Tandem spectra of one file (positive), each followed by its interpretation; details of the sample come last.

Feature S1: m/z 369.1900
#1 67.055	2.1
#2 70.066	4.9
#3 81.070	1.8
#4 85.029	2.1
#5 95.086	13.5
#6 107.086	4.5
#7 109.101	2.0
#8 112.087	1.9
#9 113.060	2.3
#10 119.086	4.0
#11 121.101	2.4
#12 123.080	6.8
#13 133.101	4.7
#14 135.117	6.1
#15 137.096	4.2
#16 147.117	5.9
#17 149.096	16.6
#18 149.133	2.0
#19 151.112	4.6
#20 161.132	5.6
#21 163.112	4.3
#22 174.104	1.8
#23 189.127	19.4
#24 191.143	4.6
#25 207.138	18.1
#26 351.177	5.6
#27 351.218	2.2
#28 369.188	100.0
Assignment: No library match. Formula: undetermined. Losses from the precursor: C6H10O5 to 207.138, C6H12O6 to 189.127. Low-mass fragments fit 161.132 C12H17+, 149.133 C11H17+, 149.096 C10H13O+, 147.117 C11H15+, 135.117 C10H15+, 119.086 C9H11+, 112.087 C5H10N3+, 109.101 C8H13+, 107.086 C8H11+, 95.086 C7H11+, 85.029 C4H5O2+, 81.070 C6H9+, 70.066 C4H8N+, 67.055 C5H7+. Often a marker: 70.066 (proline immonium); isomers are possible. RT 116 s.

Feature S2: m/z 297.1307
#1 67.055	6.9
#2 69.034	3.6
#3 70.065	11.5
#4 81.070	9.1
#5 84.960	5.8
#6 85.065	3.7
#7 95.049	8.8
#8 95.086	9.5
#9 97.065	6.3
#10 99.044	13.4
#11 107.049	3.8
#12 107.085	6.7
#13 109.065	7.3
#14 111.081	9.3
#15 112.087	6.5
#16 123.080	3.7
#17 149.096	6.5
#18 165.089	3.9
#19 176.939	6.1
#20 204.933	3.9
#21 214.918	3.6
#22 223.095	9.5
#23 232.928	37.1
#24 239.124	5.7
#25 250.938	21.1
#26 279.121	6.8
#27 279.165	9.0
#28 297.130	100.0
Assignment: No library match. Formula: undetermined. Losses from the precursor: H2O to 279.121, C5H8O4 to 165.089. Low-mass fragments fit 112.087 C5H10N3+, 111.081 C7H11O+, 109.065 C7H9O+, 107.085 C8H11+, 99.044 C5H7O2+, 97.065 C6H9O+, 95.086 C7H11+, 95.049 C6H7O+, 85.065 C5H9O+, 81.070 C6H9+, 70.065 C4H8N+, 69.034 C4H5O+, 67.055 C5H7+. Often a marker: 70.065 (proline immonium); isomers are possible. RT 117 s.

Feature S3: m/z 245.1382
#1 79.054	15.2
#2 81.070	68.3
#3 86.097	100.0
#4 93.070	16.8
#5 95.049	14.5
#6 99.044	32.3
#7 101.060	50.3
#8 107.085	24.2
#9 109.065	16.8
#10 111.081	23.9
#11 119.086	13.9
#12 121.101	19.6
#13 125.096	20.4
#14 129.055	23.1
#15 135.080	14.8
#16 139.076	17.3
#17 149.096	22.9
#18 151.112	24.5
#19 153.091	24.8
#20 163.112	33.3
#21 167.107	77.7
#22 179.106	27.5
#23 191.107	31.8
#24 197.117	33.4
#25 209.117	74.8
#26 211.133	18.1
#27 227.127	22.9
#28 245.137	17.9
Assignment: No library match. Formula: undetermined. Losses from the precursor: H2O to 227.127, 2 H2O to 209.117, 3 H2O to 191.107. Low-mass fragments fit 151.112 C10H15O+, 111.081 C7H11O+, 107.085 C8H11+, 93.070 C7H9+, 86.097 C5H12N+, 81.070 C6H9+, 79.054 C6H7+. Often a marker: 86.097 (leucine or isoleucine immonium); isomers are possible. RT 117 s.

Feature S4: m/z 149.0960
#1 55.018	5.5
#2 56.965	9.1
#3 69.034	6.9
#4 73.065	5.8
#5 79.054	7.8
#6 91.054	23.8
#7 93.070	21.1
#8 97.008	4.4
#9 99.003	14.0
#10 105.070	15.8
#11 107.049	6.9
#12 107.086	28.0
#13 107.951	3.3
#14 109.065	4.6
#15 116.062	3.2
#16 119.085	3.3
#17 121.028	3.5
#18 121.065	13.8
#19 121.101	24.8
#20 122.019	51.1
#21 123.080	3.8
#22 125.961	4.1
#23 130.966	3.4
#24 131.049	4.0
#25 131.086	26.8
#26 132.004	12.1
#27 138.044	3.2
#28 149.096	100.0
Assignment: Ion formula C10H13O+; adduct and structure open. Estimated probability 1.00. RT 119 s.
Assigned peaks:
55.018 = C3H3O+ loss of C7H10
69.034 = C4H5O+ loss of C6H8
73.065 = C4H9O+ loss of C6H4
79.054 = C6H7+ loss of C4H6O
91.054 = C7H7+ loss of C3H6O
93.070 = C7H9+ loss of C3H4O
105.070 = C8H9+ loss of C2H4O
107.049 = C7H7O+ loss of C3H6
107.086 = C8H11+ loss of C2H2O
109.065 = C7H9O+ loss of C3H4
119.085 = C9H11+ loss of CH2O
121.065 = C8H9O+ loss of C2H4
131.086 = C10H11+ loss of H2O
149.096 = precursor

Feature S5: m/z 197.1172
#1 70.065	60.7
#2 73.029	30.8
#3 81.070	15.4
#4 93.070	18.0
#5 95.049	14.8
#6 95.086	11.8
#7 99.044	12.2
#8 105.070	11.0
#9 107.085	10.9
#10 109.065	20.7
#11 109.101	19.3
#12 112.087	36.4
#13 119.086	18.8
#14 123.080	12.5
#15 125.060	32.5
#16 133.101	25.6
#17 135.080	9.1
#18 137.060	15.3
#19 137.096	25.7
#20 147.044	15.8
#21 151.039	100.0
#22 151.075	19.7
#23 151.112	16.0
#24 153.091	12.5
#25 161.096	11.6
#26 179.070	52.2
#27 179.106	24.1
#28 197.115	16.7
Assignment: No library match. Formula: undetermined. Losses from the precursor: H2O to 179.106, CH2O2 to 151.112, C2H6O to 151.075, C2H4O2 to 137.096. Low-mass fragments fit 137.096 C9H13O+, 119.086 C9H11+, 109.101 C8H13+, 107.085 C8H11+, 105.070 C8H9+, 95.086 C7H11+, 93.070 C7H9+, 81.070 C6H9+, 73.029 C3H5O2+. RT 119 s.

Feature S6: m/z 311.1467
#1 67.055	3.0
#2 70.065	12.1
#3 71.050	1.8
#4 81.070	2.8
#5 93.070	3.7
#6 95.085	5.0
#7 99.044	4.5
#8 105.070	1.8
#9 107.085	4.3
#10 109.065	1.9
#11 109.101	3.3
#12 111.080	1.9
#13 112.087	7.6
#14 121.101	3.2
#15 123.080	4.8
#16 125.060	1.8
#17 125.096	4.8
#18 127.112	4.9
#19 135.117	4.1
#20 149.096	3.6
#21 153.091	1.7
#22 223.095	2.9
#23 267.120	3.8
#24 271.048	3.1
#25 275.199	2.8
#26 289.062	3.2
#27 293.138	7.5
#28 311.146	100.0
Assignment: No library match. Formula: undetermined. Low-mass fragments fit 149.096 C10H13O+, 135.117 C10H15+, 112.087 C5H10N3+, 109.101 C8H13+, 109.065 C7H9O+, 107.085 C8H11+, 105.070 C8H9+, 95.085 C7H11+, 93.070 C7H9+, 81.070 C6H9+, 71.050 C4H7O+, 70.065 C4H8N+, 67.055 C5H7+. Often a marker: 70.065 (proline immonium); isomers are possible. RT 119 s.

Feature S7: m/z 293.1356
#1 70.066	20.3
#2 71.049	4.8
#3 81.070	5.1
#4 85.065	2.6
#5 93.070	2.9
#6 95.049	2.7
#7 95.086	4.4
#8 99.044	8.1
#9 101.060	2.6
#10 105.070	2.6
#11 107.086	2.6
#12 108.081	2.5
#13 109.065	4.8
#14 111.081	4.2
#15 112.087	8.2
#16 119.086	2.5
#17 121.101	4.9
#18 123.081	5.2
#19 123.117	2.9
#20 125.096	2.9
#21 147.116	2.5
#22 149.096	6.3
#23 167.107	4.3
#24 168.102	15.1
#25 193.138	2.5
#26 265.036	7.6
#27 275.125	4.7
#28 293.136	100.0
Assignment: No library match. Candidate ion formulas, none certain: C12H17N6O3+ (94% of fragment height). Top candidate: [M+H]+ of C12H16N6O3. Assuming C12H17N6O3+: peaks explained: 275.125 C12H15N6O2+, 168.102 C9H14NO2+, 112.087 C5H10N3+, 111.081 C7H11O+, 109.065 C7H9O+, 108.081 C7H10N+, 107.086 C8H11+, 105.070 C8H9+, 101.060 C5H9O2+, 99.044 C5H7O2+, 95.086 C7H11+, 95.049 C6H7O+, 93.070 C7H9+, 85.065 C5H9O+, 81.070 C6H9+, 71.049 C4H7O+, 70.066 C4H8N+. Losses from the precursor: H2O to 275.125. RT 121 s.

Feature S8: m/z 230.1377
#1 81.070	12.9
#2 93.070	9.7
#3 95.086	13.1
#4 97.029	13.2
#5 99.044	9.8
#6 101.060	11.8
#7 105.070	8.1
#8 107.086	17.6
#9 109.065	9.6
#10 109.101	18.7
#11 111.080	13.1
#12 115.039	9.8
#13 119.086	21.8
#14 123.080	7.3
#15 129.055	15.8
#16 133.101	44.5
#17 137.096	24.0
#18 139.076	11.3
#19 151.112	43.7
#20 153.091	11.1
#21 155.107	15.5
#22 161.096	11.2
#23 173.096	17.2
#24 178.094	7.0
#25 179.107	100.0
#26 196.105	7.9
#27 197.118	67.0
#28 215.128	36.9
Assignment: Tentative composition C11H20NO4+. Estimated probability 0.85. RT 121 s.
Assigned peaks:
81.070 = C6H9+
93.070 = C7H9+
95.086 = C7H11+
97.029 = C5H5O2+
99.044 = C5H7O2+
101.060 = C5H9O2+
105.070 = C8H9+
107.086 = C8H11+
109.065 = C7H9O+
109.101 = C8H13+
111.080 = C7H11O+
115.039 = C5H7O3+
119.086 = C9H11+
129.055 = C6H9O3+
137.096 = C9H13O+ loss of C2H7NO3
139.076 = C8H11O2+ loss of C3H9NO2
151.112 = C10H15O+ loss of CH5NO3
153.091 = C9H13O2+ loss of C2H7NO2
155.107 = C9H15O2+ loss of C2H5NO2

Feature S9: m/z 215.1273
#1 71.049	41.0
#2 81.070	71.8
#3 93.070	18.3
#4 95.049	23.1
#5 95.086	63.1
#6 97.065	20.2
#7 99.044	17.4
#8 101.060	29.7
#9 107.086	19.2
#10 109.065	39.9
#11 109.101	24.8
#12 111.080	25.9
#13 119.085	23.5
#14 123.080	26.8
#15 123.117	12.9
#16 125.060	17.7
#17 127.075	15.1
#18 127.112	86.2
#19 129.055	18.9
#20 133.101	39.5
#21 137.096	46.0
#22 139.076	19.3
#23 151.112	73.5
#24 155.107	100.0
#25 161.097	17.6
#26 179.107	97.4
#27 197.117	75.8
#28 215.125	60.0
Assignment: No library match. Formula: undetermined. Losses from the precursor: H2O to 197.117, 2 H2O to 179.107, C2H4O2 to 155.107, CH2O2 + H2O to 151.112. Low-mass fragments fit 151.112 C10H15O+, 123.117 C9H15+, 109.101 C8H13+, 109.065 C7H9O+, 107.086 C8H11+, 95.086 C7H11+, 95.049 C6H7O+, 93.070 C7H9+, 81.070 C6H9+, 71.049 C4H7O+. RT 121 s.

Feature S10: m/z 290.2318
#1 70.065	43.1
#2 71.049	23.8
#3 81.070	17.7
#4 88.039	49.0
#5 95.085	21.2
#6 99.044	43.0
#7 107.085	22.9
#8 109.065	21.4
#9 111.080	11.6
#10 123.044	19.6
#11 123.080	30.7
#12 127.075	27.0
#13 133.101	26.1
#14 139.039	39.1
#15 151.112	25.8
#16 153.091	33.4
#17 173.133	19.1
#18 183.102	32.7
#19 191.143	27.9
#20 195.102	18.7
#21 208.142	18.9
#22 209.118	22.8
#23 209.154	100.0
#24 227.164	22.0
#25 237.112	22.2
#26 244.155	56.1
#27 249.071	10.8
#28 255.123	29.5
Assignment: Tentative composition C15H32NO4+. A better scan would help confirm this. Estimated probability 0.72. RT 122 s.
Assigned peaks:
71.049 = C4H7O+
81.070 = C6H9+
95.085 = C7H11+
99.044 = C5H7O2+
107.085 = C8H11+
109.065 = C7H9O+
111.080 = C7H11O+
123.044 = C7H7O2+
127.075 = C7H11O2+
151.112 = C10H15O+
153.091 = C9H13O2+
173.133 = C13H17+
191.143 = C13H19O+ loss of C2H13NO3
209.154 = C13H21O2+ loss of C2H11NO2
227.164 = C13H23O3+ loss of C2H9NO

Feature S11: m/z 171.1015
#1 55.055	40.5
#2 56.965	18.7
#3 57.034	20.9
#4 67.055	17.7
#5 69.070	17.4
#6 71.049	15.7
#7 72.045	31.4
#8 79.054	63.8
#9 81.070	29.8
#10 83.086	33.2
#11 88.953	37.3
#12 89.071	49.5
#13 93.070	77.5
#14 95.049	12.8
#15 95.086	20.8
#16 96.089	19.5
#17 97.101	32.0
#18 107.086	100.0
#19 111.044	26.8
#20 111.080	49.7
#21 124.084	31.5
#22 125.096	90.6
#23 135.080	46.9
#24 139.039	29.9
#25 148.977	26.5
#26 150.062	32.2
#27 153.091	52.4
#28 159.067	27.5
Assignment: C9H15O3+; most likely C9H14O3 as [M+H]+. No structure assigned. Estimated probability 0.79. RT 123 s.
Assigned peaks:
55.055 = C4H7+
57.034 = C3H5O+
67.055 = C5H7+
69.070 = C5H9+
71.049 = C4H7O+
79.054 = C6H7+ loss of C3H8O3
81.070 = C6H9+ loss of C3H6O3
83.086 = C6H11+ loss of C3H4O3
93.070 = C7H9+ loss of C2H6O3
95.049 = C6H7O+ loss of C3H8O2
95.086 = C7H11+ loss of C2H4O3
97.101 = C7H13+ loss of C2H2O3
107.086 = C8H11+ loss of CH2O2 + H2O
111.044 = C6H7O2+ loss of C3H8O
111.080 = C7H11O+ loss of C2H4O2
135.080 = C9H11O+ loss of 2 H2O
153.091 = C9H13O2+ loss of H2O

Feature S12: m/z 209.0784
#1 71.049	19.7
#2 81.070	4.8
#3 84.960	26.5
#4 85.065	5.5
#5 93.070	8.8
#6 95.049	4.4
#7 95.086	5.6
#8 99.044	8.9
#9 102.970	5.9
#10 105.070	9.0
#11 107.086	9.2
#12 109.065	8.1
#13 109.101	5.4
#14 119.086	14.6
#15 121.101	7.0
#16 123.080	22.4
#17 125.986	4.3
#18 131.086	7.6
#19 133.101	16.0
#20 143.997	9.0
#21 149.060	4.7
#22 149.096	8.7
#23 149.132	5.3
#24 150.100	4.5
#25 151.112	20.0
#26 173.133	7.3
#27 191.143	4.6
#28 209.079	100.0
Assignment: Tentative composition C9H14NaO4+. Estimated probability 0.56. RT 123 s.
Assigned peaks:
71.049 = C4H7O+
81.070 = C6H9+
85.065 = C5H9O+
93.070 = C7H9+
95.049 = C6H7O+
95.086 = C7H11+
99.044 = C5H7O2+
105.070 = C8H9+
107.086 = C8H11+
109.065 = C7H9O+
149.060 = C9H9O2+ loss of H5NaO2
209.079 = precursor

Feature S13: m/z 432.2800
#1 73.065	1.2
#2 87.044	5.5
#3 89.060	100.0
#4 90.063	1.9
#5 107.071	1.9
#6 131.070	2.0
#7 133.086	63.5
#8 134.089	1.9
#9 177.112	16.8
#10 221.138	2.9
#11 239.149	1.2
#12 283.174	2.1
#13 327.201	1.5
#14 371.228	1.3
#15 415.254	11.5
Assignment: Likely Nonaethylene glycol, OCCOCCOCCOCCOCCOCCOCCOCCOCCO (C18H38O10, [M+NH4]+). Estimated probability 0.88. RT 126 s.
Chance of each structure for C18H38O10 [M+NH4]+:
Nonaethylene glycol, OCCOCCOCCOCCOCCOCCOCCOCCOCCO 0.88
not listed 0.12
Assigned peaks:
87.044 = C4H7O2+
89.060 = C4H9O2+ (piece *CCOCCO)
177.112 = C8H17O4+ (piece *CCOCCOCCOCCO)
415.254 = C18H39O10+ loss of NH3

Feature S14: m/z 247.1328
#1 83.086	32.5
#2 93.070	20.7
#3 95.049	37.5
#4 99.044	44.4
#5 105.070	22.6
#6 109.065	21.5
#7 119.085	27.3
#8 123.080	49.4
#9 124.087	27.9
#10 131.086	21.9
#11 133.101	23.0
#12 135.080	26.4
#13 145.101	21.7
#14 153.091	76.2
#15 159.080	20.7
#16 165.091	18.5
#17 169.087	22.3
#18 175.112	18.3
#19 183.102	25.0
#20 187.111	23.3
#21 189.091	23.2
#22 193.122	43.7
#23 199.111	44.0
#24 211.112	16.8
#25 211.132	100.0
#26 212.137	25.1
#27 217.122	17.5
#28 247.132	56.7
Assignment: Ion formula C15H19O3+; adduct and structure open. Estimated probability 1.00. RT 127 s.
Assigned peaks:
83.086 = C6H11+
93.070 = C7H9+
95.049 = C6H7O+
99.044 = C5H7O2+
105.070 = C8H9+
109.065 = C7H9O+
119.085 = C9H11+
131.086 = C10H11+
135.080 = C9H11O+
145.101 = C11H13+
153.091 = C9H13O2+ loss of C6H6O
159.080 = C11H11O+ loss of C4H8O2
165.091 = C10H13O2+ loss of C5H6O
169.087 = C9H13O3+ loss of C6H6
175.112 = C12H15O+ loss of C3H4O2
183.102 = C10H15O3+ loss of C5H4
187.111 = C13H15O+ loss of C2H4O2
189.091 = C12H13O2+ loss of C3H6O
193.122 = C12H17O2+ loss of C3H2O
199.111 = C14H15O+ loss of CH4O2
211.112 = C15H15O+ loss of 2 H2O
217.122 = C14H17O2+ loss of CH2O
247.132 = precursor

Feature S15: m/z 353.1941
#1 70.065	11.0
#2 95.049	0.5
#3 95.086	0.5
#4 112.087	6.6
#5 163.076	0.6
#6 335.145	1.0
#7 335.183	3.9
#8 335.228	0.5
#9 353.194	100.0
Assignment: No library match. Candidate ion formulas, none certain: C15H25N6O4+ (85% of fragment height). Low-mass fragments fit 112.087 C5H10N3+, 70.065 C4H8N+. Often a marker: 70.065 (proline immonium); isomers are possible. RT 127 s.

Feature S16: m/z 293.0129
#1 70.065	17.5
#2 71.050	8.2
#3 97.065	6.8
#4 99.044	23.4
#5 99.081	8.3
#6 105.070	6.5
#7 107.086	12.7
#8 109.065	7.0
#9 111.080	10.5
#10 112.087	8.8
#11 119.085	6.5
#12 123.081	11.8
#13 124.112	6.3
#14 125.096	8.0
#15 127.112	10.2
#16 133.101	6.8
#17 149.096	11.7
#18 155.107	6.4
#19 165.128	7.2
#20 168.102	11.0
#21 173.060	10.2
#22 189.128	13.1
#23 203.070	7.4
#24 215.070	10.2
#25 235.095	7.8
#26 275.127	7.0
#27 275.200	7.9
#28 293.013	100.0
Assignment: Ion formula C9H10N4NaO2S2+; adduct and structure open. This ion alone may not settle the call. RT 128 s.

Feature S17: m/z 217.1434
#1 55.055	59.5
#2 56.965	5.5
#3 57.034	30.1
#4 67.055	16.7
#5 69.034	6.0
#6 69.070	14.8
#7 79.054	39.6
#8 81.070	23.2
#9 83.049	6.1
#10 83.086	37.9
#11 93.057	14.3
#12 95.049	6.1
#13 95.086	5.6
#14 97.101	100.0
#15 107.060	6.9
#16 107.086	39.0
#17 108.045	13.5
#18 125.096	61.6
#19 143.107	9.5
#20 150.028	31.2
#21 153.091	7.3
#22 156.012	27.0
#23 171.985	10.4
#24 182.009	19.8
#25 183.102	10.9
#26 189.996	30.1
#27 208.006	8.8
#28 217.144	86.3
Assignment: Tentatively the lipid MG 8:0;O (C11H22O5, [M+H-H2O]+). Estimated probability 0.63. RT 128 s.
Assigned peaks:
55.055 = C4H7+
57.034 = C3H5O+
67.055 = C5H7+
69.034 = C4H5O+
69.070 = C5H9+
79.054 = C6H7+
81.070 = C6H9+
83.049 = C5H7O+
83.086 = C6H11+
95.049 = C6H7O+
95.086 = C7H11+
97.101 = C7H13+
107.086 = C8H11+
143.107 = C8H15O2+ loss of C3H6O2
153.091 = C9H13O2+ loss of C2H8O2
183.102 = C10H15O3+ loss of CH6O
217.144 = precursor

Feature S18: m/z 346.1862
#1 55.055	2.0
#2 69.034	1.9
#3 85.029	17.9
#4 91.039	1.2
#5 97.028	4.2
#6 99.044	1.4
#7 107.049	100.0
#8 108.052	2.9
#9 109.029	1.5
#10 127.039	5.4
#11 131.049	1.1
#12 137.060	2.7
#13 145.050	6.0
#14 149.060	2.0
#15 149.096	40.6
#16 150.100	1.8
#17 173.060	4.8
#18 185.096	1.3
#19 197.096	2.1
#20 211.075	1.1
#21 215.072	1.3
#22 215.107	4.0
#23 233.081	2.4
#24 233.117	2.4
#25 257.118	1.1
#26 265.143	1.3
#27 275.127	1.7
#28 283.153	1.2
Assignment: [M+NH4]+ of C16H24O7; probably Rhododendrin, CC(CCc1ccc(O)cc1)OC1OC(CO)C(O)C(O)C1O or a near isomer. Estimated probability 0.70. RT 129 s.
Chance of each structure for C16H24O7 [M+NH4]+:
Rhododendrin, CC(CCc1ccc(O)cc1)OC1OC(CO)C(O)C(O)C1O 0.70
CC(O)CCc1ccc(OC2OC(CO)C(O)C(O)C2O)cc1 0.06
not listed 0.24
Assigned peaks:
85.029 = C4H5O2+
97.028 = C5H5O2+
107.049 = C7H7O+
127.039 = C6H7O3+
145.050 = C6H9O4+
149.096 = C10H13O+
173.060 = C11H9O2+
215.107 = C14H15O2+

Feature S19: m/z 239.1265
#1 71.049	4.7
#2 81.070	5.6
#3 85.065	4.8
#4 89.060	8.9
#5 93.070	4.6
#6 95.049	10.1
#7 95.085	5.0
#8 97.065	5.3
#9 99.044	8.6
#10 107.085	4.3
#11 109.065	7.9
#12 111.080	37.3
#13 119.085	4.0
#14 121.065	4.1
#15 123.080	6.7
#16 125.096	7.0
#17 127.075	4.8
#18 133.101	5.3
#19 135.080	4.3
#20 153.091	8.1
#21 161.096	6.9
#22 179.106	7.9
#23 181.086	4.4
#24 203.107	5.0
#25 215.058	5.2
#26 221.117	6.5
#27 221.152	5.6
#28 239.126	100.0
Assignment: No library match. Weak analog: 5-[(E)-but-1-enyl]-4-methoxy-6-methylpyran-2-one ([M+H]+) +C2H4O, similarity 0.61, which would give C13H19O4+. Candidate ion formulas, none certain: C13H19O4+ (91% of fragment height). Top candidate: [M+H]+ of C13H18O4. Assuming C13H19O4+: fragment formulas: 221.117 C13H17O3+, 203.107 C13H15O2+, 181.086 C10H13O3+, 179.106 C11H15O2+, 161.096 C11H13O+, 153.091 C9H13O2+, 135.080 C9H11O+, 127.075 C7H11O2+, 121.065 C8H9O+, 119.085 C9H11+, 111.080 C7H11O+, 109.065 C7H9O+, 107.085 C8H11+, 99.044 C5H7O2+, 97.065 C6H9O+, 95.085 C7H11+, 95.049 C6H7O+, 93.070 C7H9+, 89.060 C4H9O2+, 85.065 C5H9O+, 81.070 C6H9+, 71.049 C4H7O+. Losses from the precursor: H2O to 221.117, 2 H2O to 203.107, C2H4O2 to 179.106, C5H8O4 to 107.085. RT 129 s.

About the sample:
Organism: Homo sapiens
Instrument: Q Exactive
Run details: extract: ethanol-water (9:1); clinical group: healthy; material: vagina; method: C18 positive ESI, Q Exactive
Title: Amerindians UrbanizationGradient
Tags: feces, urine, skin, urban
